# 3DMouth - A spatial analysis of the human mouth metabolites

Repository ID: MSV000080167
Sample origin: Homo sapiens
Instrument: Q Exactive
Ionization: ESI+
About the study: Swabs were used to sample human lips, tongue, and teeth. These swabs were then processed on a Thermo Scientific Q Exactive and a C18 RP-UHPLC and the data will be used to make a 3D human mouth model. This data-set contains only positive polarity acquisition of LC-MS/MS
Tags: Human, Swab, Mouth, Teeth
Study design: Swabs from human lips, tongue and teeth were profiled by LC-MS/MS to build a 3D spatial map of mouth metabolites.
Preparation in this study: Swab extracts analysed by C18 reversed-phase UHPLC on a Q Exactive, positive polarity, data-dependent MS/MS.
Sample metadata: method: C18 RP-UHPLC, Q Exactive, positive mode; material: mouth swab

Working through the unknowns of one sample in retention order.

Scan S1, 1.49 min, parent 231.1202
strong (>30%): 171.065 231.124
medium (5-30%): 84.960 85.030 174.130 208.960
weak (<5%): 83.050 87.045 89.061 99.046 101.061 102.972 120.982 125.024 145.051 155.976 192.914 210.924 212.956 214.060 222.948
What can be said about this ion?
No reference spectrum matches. No confident formula. By mass alone: 85.030 C4H5O2+.

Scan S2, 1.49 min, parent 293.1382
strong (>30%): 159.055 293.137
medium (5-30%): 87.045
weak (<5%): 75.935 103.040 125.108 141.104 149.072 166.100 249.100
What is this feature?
Ion formula probably C15H18N4NaO+. Another ion of the same compound would help confirm this. Confidence 0.69.
Annotated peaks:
  125.108: C7H13N2+ (C8H5N2NaO lost)
  141.104: C7H13N2O+ (C8H5N2Na lost)
  149.072: C8H9N2O+ (C7H9N2Na lost)
  249.100: C14H14N2NaO+ (CH4N2 lost)
  293.137: C15H18N4NaO+ (precursor)

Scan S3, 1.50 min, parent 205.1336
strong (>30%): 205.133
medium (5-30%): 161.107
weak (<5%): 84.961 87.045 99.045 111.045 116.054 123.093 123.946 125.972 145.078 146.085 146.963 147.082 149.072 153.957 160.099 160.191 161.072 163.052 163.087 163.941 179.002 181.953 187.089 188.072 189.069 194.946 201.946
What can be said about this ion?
C12H17N2O+; most likely C12H16N2O as [M+H]+. No structure assigned. Confidence 0.83.
Annotated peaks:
  123.093: C7H11N2+ (C5H6O lost)
  147.082: C10H11O+ (C2H6N2 lost)
  149.072: C8H9N2O+ (C4H8 lost)
  161.072: C9H9N2O+ (C3H8 lost)
  161.107: C10H13N2+ (C2H4O lost)
  163.087: C9H11N2O+ (C3H6 lost)
  205.133: C12H17N2O+ (precursor)

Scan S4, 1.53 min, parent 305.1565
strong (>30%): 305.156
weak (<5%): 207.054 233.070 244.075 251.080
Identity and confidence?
Ion formula probably C12H26NaO7+. This scan alone may not settle the call.

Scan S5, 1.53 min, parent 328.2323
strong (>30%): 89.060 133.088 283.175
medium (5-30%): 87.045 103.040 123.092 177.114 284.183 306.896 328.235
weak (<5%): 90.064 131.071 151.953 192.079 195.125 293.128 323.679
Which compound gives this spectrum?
Ion formula probably C14H34NO7+. Confidence 0.90.
Annotated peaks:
  87.045: C4H7O2+
  89.060: C4H9O2+
  103.040: C4H7O3+
  283.175: C12H27O7+ (C2H7N lost)
  328.235: C14H34NO7+ (precursor)

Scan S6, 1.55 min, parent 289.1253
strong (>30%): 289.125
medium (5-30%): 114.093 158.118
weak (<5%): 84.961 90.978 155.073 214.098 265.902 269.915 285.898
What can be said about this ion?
Ion formula probably C11H22NaO7+. Another ion of the same compound would help confirm this.

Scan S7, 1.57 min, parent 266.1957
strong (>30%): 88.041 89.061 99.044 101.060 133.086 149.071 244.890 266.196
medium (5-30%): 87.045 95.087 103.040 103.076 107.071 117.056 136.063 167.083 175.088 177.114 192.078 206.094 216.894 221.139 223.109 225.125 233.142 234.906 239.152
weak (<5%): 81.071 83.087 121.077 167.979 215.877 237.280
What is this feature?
Ion formula probably C12H28NO5+. Another ion of the same compound would help confirm this. Confidence 0.78.
Annotated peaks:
  81.071: C6H9+ (C6H19NO5 lost)
  87.045: C4H7O2+ (C8H21NO3 lost)
  88.041: C3H6NO2+ (C9H22O3 lost)
  89.061: C4H9O2+ (C8H19NO3 lost)
  95.087: C7H11+ (C5H17NO5 lost)
  99.044: C5H7O2+ (C7H21NO3 lost)
  101.060: C5H9O2+ (C7H19NO3 lost)
  103.040: C4H7O3+ (C8H21NO2 lost)
  103.076: C5H11O2+ (C7H17NO3 lost)
  107.071: C4H11O3+ (C8H17NO2 lost)
  117.056: C5H9O3+ (C7H19NO2 lost)
  177.114: C8H17O4+ (C4H11NO lost)
  221.139: C10H21O5+ (C2H7N lost)
  266.196: C12H28NO5+ (precursor)

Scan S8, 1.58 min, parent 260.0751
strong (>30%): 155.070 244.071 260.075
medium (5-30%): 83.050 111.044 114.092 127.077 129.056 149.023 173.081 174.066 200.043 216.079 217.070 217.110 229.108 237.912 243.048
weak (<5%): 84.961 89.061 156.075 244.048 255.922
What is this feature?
C9H11N5NaO3+; most likely C9H11N5O3 as [M+Na]+. No structure assigned. This scan alone may not settle the call. Confidence 0.71.
Annotated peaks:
  83.050: C5H7O+ (C4H4N5NaO2 lost)
  111.044: C6H7O2+ (C3H4N5NaO lost)
  129.056: C6H9O3+ (C3H2N5Na lost)
  174.066: C9H8N3O+ (H3N2NaO2 lost)
  200.043: C8H7N3NaO2+ (CH4N2O lost)
  217.070: C8H10N4NaO2+ (HNCO lost)
  243.048: C9H8N4NaO3+ (NH3 lost)
  260.075: C9H11N5NaO3+ (precursor)
